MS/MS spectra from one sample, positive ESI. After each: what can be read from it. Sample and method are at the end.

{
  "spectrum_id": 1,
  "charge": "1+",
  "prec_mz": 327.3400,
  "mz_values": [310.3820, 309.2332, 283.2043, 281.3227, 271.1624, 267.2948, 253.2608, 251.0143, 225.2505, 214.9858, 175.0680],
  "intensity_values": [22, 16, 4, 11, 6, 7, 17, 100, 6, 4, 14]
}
Tentative composition C20H43N2O+. A better scan would help confirm this. Some main peaks are unassigned, so the spectrum may be mixed. Retention time: 33.3 min.

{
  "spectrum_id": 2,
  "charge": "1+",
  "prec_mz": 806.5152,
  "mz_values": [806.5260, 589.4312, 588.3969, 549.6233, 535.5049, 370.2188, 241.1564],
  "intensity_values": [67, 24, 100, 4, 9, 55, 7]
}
C48H69N3NaO6+; most likely C48H69N3O6 as [M+Na]+. No structure assigned. Likely class: Benzene and substituted derivatives. A better scan would help confirm this. Confidence 0.75. Retention time: 33.6 min.
Candidates for C48H69N3O6 [M+Na]+, with the chance of each: Irganox 3114, CC(C)(C)c1cc(Cn2c(=O)n(Cc3cc(C(C)(C)C)c(O)c(C(C)(C)C)c3)c(=O)n(Cc3cc(C(C)(C)C)c(O)c(C(C)(C)C)c3)c2=O)cc(C(C)(C)C)c1O: 0.30; not listed: 0.70

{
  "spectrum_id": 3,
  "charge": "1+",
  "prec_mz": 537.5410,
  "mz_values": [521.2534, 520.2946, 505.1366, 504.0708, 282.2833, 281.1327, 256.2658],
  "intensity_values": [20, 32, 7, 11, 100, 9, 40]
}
Tentative composition C34H69N2O2+. Confidence 0.61. Retention time: 33.7 min.
Candidates for C34H68N2O2 [M+H]+, with the chance of each: N-[2-(hexadecanoylamino)ethyl]hexadecanamide, CCCCCCCCCCCCCCCC(=O)NCCNC(=O)CCCCCCCCCCCCCCC: 0.25; not listed: 0.75
Assigned peaks: 256.2658: C16H34NO+; 282.2833: C18H36NO+

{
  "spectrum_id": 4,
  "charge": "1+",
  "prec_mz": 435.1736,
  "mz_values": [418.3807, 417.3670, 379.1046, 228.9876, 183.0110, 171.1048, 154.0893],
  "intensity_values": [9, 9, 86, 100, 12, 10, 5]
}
Tentative composition C19H33O7P2+. A better scan would help confirm this. Retention time: 33.8 min.

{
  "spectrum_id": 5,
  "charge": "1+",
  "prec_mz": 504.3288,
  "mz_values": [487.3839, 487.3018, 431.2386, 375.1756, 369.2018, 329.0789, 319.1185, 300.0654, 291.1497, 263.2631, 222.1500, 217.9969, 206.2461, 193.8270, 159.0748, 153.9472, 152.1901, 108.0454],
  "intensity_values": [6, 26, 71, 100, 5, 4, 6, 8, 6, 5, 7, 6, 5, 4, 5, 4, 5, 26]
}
Tentative composition C29H47NO4P+. Confidence 0.59. Retention time: 33.9 min.
Assigned peaks: 375.1756: C21H28O4P+; 431.2386: C25H36O4P+ (loss of C4H11N); 487.3018: C29H44O4P+ (loss of NH3)

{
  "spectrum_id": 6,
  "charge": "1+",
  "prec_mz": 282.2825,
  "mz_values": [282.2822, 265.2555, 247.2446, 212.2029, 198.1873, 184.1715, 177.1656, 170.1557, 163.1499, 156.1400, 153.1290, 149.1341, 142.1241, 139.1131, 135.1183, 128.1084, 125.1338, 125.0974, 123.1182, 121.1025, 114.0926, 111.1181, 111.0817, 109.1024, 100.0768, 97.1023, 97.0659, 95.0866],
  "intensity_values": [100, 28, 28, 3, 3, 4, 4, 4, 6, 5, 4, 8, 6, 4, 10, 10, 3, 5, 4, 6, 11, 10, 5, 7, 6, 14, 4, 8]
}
A weak lead: FA 18:1 amide, C18H35NO, [M+H]+. Confidence 0.53. Retention time: 34.1 min.
Assigned peaks: 95.0866: C7H11+; 97.0659: C6H9O+; 97.1023: C7H13+; 100.0768: C5H10NO+; 109.1024: C8H13+; 111.0817: C7H11O+; 111.1181: C8H15+; 114.0926: C6H12NO+; 121.1025: C9H13+; 123.1182: C9H15+; 125.0974: C8H13O+; 125.1338: C9H17+; 128.1084: C7H14NO+; 135.1183: C10H15+; 139.1131: C9H15O+; 142.1241: C8H16NO+; 149.1341: C11H17+; 153.1290: C10H17O+; 156.1400: C9H18NO+; 170.1557: C10H20NO+; 184.1715: C11H22NO+ (loss of C7H14); 198.1873: C12H24NO+ (loss of C6H12); 212.2029: C13H26NO+ (loss of C5H10); 247.2446: C18H31+ (loss of H2O + NH3); 265.2555: C18H33O+ (loss of NH3); 282.2822: C18H36NO+ (precursor)

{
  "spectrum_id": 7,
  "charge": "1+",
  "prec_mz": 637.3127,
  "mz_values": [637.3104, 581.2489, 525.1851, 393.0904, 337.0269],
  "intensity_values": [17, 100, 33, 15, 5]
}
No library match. Tentative formulas, best first: C29H49O15+, score 0.44. Mass differences fit C4H8 to 581.2489. Retention time: 34.1 min.

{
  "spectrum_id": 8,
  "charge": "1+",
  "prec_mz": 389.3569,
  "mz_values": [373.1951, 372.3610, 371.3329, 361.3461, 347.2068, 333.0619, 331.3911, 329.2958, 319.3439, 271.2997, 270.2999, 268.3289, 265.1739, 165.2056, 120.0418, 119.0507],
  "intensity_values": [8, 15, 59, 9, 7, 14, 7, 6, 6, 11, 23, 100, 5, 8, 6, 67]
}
Ion formula C25H45N2O+; adduct and structure open. A better scan would help confirm this. Retention time: 34.3 min.

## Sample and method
Species: Mus musculus
Instrument: LTQ Orbitrap Velos
Preparation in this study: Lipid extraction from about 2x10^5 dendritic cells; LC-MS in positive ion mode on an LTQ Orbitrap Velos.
Time: 0 h
Method: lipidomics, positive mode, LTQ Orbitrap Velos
Treatment: untreated
Material: dendritic cells
Study: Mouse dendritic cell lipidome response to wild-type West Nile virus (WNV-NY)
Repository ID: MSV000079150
